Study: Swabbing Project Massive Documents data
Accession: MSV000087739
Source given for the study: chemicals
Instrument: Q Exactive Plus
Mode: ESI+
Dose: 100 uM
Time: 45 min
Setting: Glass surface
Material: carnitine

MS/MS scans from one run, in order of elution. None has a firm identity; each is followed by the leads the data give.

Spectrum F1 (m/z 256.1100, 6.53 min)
55.0550 (26, C4H7+), 56.0584 (13), 57.0707 (78, C4H9+), 60.0815 (100, C3H10N+), 67.0549 (16, C5H7+), 69.0704 (31, C5H9+), 70.0739 (24), 70.1004 (34), 71.0862 (50, C5H11+), 74.0606 (30, C3H8NO+), 79.0551 (16, C6H7+), 81.0704 (33, C6H9+), 82.0739 (14), 83.0860 (20, C6H11+), 84.0895 (12), 85.1016 (19, C6H13+), 88.0764 (13, C4H10NO+), 93.0703 (12, C7H9+), 94.0732 (11), 95.0861 (23, C7H11+), 96.0892 (16), 97.0653 (24, C6H9O+), 98.1050 (13), 108.0890 (13), 121.1014 (16, C9H13+), 150.1357 (16), 220.2123 (22), 238.2243 (13)
Result: Best ion formula, uncertain: C13H19ClNO2+.

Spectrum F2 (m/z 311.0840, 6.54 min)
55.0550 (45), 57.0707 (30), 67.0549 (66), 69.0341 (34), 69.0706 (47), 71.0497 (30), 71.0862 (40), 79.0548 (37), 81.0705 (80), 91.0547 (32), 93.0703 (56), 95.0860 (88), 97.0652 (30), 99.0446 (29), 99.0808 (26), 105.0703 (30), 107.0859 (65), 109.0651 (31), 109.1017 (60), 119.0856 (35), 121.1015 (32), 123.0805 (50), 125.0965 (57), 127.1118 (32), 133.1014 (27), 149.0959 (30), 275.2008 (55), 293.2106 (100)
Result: Fragments with one fitting formula: 119.0856 C9H11+, 109.1017 C8H13+, 107.0859 C8H11+, 105.0703 C8H9+, 95.0860 C7H11+, 93.0703 C7H9+, 91.0547 C7H7+, 81.0705 C6H9+, 79.0548 C6H7+, 71.0862 C5H11+, 71.0497 C4H7O+, 69.0706 C5H9+, 69.0341 C4H5O+, 67.0549 C5H7+, 57.0707 C4H9+, 55.0550 C4H7+.

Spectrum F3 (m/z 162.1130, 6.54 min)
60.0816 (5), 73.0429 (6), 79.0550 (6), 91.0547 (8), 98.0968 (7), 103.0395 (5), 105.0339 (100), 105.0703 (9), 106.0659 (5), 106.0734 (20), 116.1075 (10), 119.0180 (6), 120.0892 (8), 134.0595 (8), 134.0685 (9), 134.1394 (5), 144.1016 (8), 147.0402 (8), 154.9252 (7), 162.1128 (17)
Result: Best ion formula, uncertain: C7H16NO3+. Much of the strong signal is not assigned to this ion.

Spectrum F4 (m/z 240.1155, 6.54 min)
55.0550 (10, C4H7+), 56.9656 (7), 57.0707 (16, C4H9+), 58.0660 (11, C3H8N+), 59.0499 (31, C3H7O+), 60.0533 (13), 67.0549 (7, C5H7+), 69.0705 (13, C5H9+), 71.0499 (7, C4H7O+), 71.0862 (7, C5H11+), 81.0341 (7, C5H5O+), 81.0703 (25, C6H9+), 82.0737 (7), 83.0859 (8, C6H11+), 93.0701 (6, C7H9+), 95.0494 (11, C6H7O+), 95.0861 (18, C7H11+), 96.0895 (10), 105.0338 (100, C7H5O+), 106.0372 (64), 109.1019 (7, C8H13+), 154.0621 (6), 163.0760 (28), 164.0788 (61), 204.1837 (6), 212.2090 (12), 222.1184 (8), 222.1507 (9)
Result: Likely formula C13H18ClNO ([M+H]+, ion C13H19ClNO+). A better scan would help confirm this.

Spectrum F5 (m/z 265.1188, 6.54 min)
55.0550 (65, C4H7+), 57.0707 (58, C4H9+), 67.0549 (70, C5H7+), 69.0706 (65, C5H9+), 71.0498 (35, C4H7O+), 71.0863 (41, C5H11+), 79.0549 (58, C6H7+), 81.0705 (95, C6H9+), 85.0652 (54, C5H9O+), 91.0548 (59, C7H7+), 93.0704 (100, C7H9+), 95.0497 (49, C6H7O+), 95.0860 (85, C7H11+), 99.0445 (67, C5H7O2+), 105.0702 (44, C8H9+), 107.0860 (62, C8H11+), 109.0654 (53, C7H9O+), 109.1018 (39, C8H13+), 119.0858 (61, C9H11+), 121.1014 (62, C9H13+), 123.0809 (44, C8H11O+), 135.0809 (45, C9H11O+), 147.0804 (36, C10H11O+), 159.1171 (37, C12H15+), 187.1124 (38), 205.1223 (44), 247.1327 (68), 247.1694 (43)
Result: The ion is C13H17N2O4+. A better scan would help confirm this.

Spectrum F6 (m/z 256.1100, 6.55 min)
55.0550 (53, C4H7+), 57.0707 (82, C4H9+), 60.0816 (100, C3H10N+), 67.0548 (24, C5H7+), 69.0705 (41, C5H9+), 70.1003 (36), 71.0862 (38, C5H11+), 74.0605 (30, C3H8NO+), 79.0545 (14, C6H7+), 81.0704 (30, C6H9+), 82.0739 (14), 83.0495 (11, C5H7O+), 83.0861 (22, C6H11+), 84.0892 (12), 85.1013 (18, C6H13+), 93.0704 (12, C7H9+), 95.0858 (28, C7H11+), 96.0893 (16), 97.0652 (19, C6H9O+), 97.1017 (15, C7H13+), 108.0889 (18), 121.1010 (11, C9H13+), 125.0958 (13, C8H13O+), 150.1357 (14), 204.7824 (12), 220.2143 (29), 238.1889 (17), 238.2224 (11)
Result: Best ion formula, uncertain: C13H19ClNO2+. A better scan would help confirm this.

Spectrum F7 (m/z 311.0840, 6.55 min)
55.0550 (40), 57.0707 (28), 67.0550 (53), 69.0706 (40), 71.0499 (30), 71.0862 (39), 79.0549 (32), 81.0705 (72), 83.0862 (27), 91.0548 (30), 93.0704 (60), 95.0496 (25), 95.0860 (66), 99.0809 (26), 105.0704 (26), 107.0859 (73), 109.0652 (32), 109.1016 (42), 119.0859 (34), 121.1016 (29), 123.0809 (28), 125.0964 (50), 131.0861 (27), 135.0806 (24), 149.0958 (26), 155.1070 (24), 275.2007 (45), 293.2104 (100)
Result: Fragments with one fitting formula: 131.0861 C10H11+, 119.0859 C9H11+, 109.1016 C8H13+, 107.0859 C8H11+, 105.0704 C8H9+, 95.0860 C7H11+, 93.0704 C7H9+, 91.0548 C7H7+, 83.0862 C6H11+, 81.0705 C6H9+, 79.0549 C6H7+, 71.0862 C5H11+, 71.0499 C4H7O+, 69.0706 C5H9+, 67.0550 C5H7+, 57.0707 C4H9+, 55.0550 C4H7+.

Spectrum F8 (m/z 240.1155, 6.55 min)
55.0551 (10, C4H7+), 57.0707 (21, C4H9+), 59.0499 (42, C3H7O+), 60.0533 (9), 67.0549 (13, C5H7+), 69.0706 (20, C5H9+), 71.0498 (8, C4H7O+), 71.0863 (15, C5H11+), 81.0705 (20, C6H9+), 82.0736 (13), 83.0863 (11, C6H11+), 95.0495 (12, C6H7O+), 95.0860 (17, C7H11+), 96.0897 (8), 99.0445 (10), 105.0340 (100, C7H5O+), 106.0373 (65), 109.1017 (13, C8H13+), 114.0920 (10, C6H12NO+), 141.0545 (7), 153.0185 (11), 155.0701 (8), 163.0751 (31), 164.0788 (70), 208.0607 (11), 212.2095 (13), 222.1213 (9), 222.1504 (8)
Result: Likely formula C13H18ClNO ([M+H]+, ion C13H19ClNO+). A better scan would help confirm this.

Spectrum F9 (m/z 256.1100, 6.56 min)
55.0552 (33, C4H7+), 57.0707 (75, C4H9+), 58.0658 (16, C3H8N+), 58.0739 (15), 60.0815 (100, C3H10N+), 67.0548 (25, C5H7+), 69.0705 (46, C5H9+), 70.0739 (19), 70.0989 (42), 70.1024 (22), 71.0499 (18, C4H7O+), 71.0861 (45, C5H11+), 72.0897 (18), 74.0606 (45, C3H8NO+), 81.0703 (46, C6H9+), 82.0739 (27), 83.0860 (36, C6H11+), 85.1014 (19, C6H13+), 93.0703 (17, C7H9+), 95.0859 (30, C7H11+), 97.0651 (32, C6H9O+), 97.1016 (19, C7H13+), 107.0861 (23, C8H11+), 121.1014 (16, C9H13+), 122.1055 (24), 136.1207 (19), 140.1151 (15), 220.2140 (23)
Result: Likely formula C13H18ClNO2 ([M+H]+, ion C13H19ClNO2+). A better scan would help confirm this.

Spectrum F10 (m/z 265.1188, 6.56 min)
55.0550 (46, C4H7+), 57.0707 (46, C4H9+), 67.0549 (73, C5H7+), 69.0706 (37, C5H9+), 71.0862 (37, C5H11+), 79.0548 (43, C6H7+), 81.0705 (100, C6H9+), 85.0654 (52, C5H9O+), 93.0704 (86, C7H9+), 95.0495 (46, C6H7O+), 95.0861 (89, C7H11+), 97.0652 (33, C6H9O+), 99.0444 (62, C5H7O2+), 105.0704 (42, C8H9+), 107.0859 (58, C8H11+), 109.0652 (50, C7H9O+), 109.1012 (40, C8H13+), 119.0859 (49, C9H11+), 121.1016 (53, C9H13+), 123.0810 (35, C8H11O+), 131.0856 (32, C10H11+), 135.0809 (44, C9H11O+), 135.1173 (35, C10H15+), 145.1014 (34, C11H13+), 161.0965 (31, C11H13O+), 205.1224 (42), 247.1329 (52), 247.1696 (40)
Result: The ion is C13H17N2O4+. A better scan would help confirm this.

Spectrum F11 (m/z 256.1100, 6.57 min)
55.0550 (49, C4H7+), 57.0707 (67, C4H9+), 60.0815 (100, C3H10N+), 67.0549 (17, C5H7+), 69.0706 (38, C5H9+), 70.0980 (27), 70.1017 (27), 71.0862 (35, C5H11+), 74.0607 (42, C3H8NO+), 79.0550 (20, C6H7+), 81.0703 (44, C6H9+), 82.0738 (23), 83.0863 (30, C6H11+), 85.0651 (13, C5H9O+), 88.0761 (13, C4H10NO+), 93.0701 (16, C7H9+), 95.0860 (27, C7H11+), 96.0892 (20), 97.0653 (17, C6H9O+), 107.0859 (14, C8H11+), 121.1020 (17, C9H13+), 127.1124 (12, C8H15O+), 136.1198 (26), 150.1366 (13), 193.0769 (17, C12H14Cl+), 238.1514 (13), 238.1882 (15), 238.2251 (17)
Result: Best ion formula, uncertain: C13H19ClNO2+. A better scan would help confirm this.

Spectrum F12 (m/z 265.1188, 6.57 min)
55.0550 (39, C4H7+), 57.0708 (34, C4H9+), 67.0549 (79, C5H7+), 69.0704 (44, C5H9+), 71.0861 (41, C5H11+), 79.0549 (47, C6H7+), 81.0705 (100, C6H9+), 83.0498 (32, C5H7O+), 85.0653 (42, C5H9O+), 91.0547 (36, C7H7+), 93.0704 (73, C7H9+), 95.0496 (44, C6H7O+), 95.0860 (96, C7H11+), 99.0445 (68, C5H7O2+), 105.0704 (42, C8H9+), 107.0857 (58, C8H11+), 109.0652 (35, C7H9O+), 109.1015 (44, C8H13+), 119.0858 (57, C9H11+), 121.1015 (43, C9H13+), 133.1016 (33, C10H13+), 135.0808 (42, C9H11O+), 135.1168 (34, C10H15+), 149.0964 (35, C10H13O+), 205.1229 (33), 207.1016 (32, C12H15O3+), 247.1329 (62), 247.1697 (36)
Result: The ion is C13H17N2O4+. A better scan would help confirm this.

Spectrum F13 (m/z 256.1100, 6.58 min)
55.0550 (36, C4H7+), 57.0707 (96, C4H9+), 60.0815 (100, C3H10N+), 60.9380 (16), 67.0549 (44, C5H7+), 69.0705 (58, C5H9+), 69.0774 (15), 70.0737 (19), 70.1015 (49), 71.0862 (51, C5H11+), 74.0606 (53, C3H8NO+), 81.0703 (61, C6H9+), 82.0736 (21), 83.0862 (40, C6H11+), 93.0705 (19, C7H9+), 95.0860 (47, C7H11+), 105.0342 (20, C7H5O+), 109.1014 (21, C8H13+), 148.9105 (16), 168.1464 (24), 220.2151 (34), 238.2261 (23)
Result: Likely formula C13H18ClNO2 ([M+H]+, ion C13H19ClNO2+). A better scan would help confirm this.

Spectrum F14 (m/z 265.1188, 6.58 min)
55.0550 (46, C4H7+), 57.0707 (35, C4H9+), 67.0550 (72, C5H7+), 69.0706 (38, C5H9+), 79.0548 (50, C6H7+), 81.0705 (84, C6H9+), 83.0862 (27, C6H11+), 85.0655 (42, C5H9O+), 91.0547 (26, C7H7+), 93.0703 (74, C7H9+), 95.0496 (37, C6H7O+), 95.0860 (100, C7H11+), 99.0445 (65, C5H7O2+), 105.0702 (38, C8H9+), 107.0859 (47, C8H11+), 109.0652 (38, C7H9O+), 109.1017 (43, C8H13+), 119.0860 (49, C9H11+), 121.0650 (28, C8H9O+), 121.1016 (53, C9H13+), 123.0805 (32, C8H11O+), 135.0810 (36, C9H11O+), 145.1012 (26, C11H13+), 147.0807 (29, C10H11O+), 149.0966 (32, C10H13O+), 205.1223 (34), 247.1333 (39), 247.1689 (28)
Result: The ion is C13H17N2O4+. A better scan would help confirm this.

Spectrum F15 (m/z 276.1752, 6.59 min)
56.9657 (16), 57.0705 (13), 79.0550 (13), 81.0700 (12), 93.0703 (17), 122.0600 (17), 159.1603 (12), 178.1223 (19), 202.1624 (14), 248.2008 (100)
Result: Best ion formula, uncertain: C20H22N+. A better scan would help confirm this.

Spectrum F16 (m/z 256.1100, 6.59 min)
55.0187 (23, C3H3O+), 55.0551 (40, C4H7+), 57.0707 (98, C4H9+), 60.0816 (100, C3H10N+), 67.0549 (59, C5H7+), 69.0705 (93, C5H9+), 70.1016 (55), 71.0859 (56, C5H11+), 74.0607 (79, C3H8NO+), 79.0547 (26, C6H7+), 81.0705 (55, C6H9+), 82.0740 (28), 83.0860 (35, C6H11+), 85.1015 (28, C6H13+), 88.0758 (24, C4H10NO+), 93.0707 (27, C7H9+), 94.0738 (26), 95.0496 (24, C6H7O+), 95.0859 (45, C7H11+), 99.0438 (23, C5H7O2+), 121.1009 (23, C9H13+), 122.1049 (27), 220.2150 (32), 238.2256 (51)
Result: Likely formula C13H18ClNO2 ([M+H]+, ion C13H19ClNO2+). A better scan would help confirm this.

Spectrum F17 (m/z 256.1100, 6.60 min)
55.0550 (69, C4H7+), 57.0343 (29, C3H5O+), 57.0707 (79, C4H9+), 60.0815 (100, C3H10N+), 67.0548 (24, C5H7+), 68.0586 (26), 69.0705 (70, C5H9+), 70.0979 (25), 70.1012 (75), 71.0863 (32, C5H11+), 74.0607 (70, C3H8NO+), 79.0550 (25, C6H7+), 81.0705 (45, C6H9+), 83.0860 (24, C6H11+), 86.0130 (19), 89.8992 (21), 93.0702 (35, C7H9+), 95.0861 (44, C7H11+), 96.0892 (27), 97.0652 (27, C6H9O+), 122.1049 (22), 165.1937 (21), 220.2151 (34), 222.9225 (22), 238.1866 (26)
Result: Best ion formula, uncertain: C13H19ClNO2+.

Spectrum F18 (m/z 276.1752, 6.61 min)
67.0553 (23, C5H7+), 69.0706 (24, C5H9+), 71.0861 (18, C5H11+), 81.0706 (27, C6H9+), 93.0699 (21, C7H9+), 248.2019 (100)
Result: Best ion formula, uncertain: C20H22N+.

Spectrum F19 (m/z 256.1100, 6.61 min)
55.0550 (85, C4H7+), 57.0707 (100, C4H9+), 60.0815 (61, C3H10N+), 67.0549 (71, C5H7+), 69.0706 (98, C5H9+), 70.0740 (36), 70.0989 (84), 71.0862 (68, C5H11+), 74.0607 (66, C3H8NO+), 81.0704 (76, C6H9+), 82.0738 (57), 83.0861 (60, C6H11+), 93.0702 (36, C7H9+), 94.0739 (47), 95.0861 (80, C7H11+), 97.0659 (30, C6H9O+), 107.0860 (35, C8H11+), 109.1014 (35, C8H13+), 111.0446 (57, C6H7O2+), 111.0808 (58, C7H11O+), 112.0480 (37), 112.0841 (30), 122.1048 (36), 135.1169 (32, C10H15+), 168.0141 (30), 220.2132 (63), 238.1884 (45), 238.2254 (38)
Result: Likely formula C13H18ClNO2 ([M+H]+, ion C13H19ClNO2+). A better scan would help confirm this.
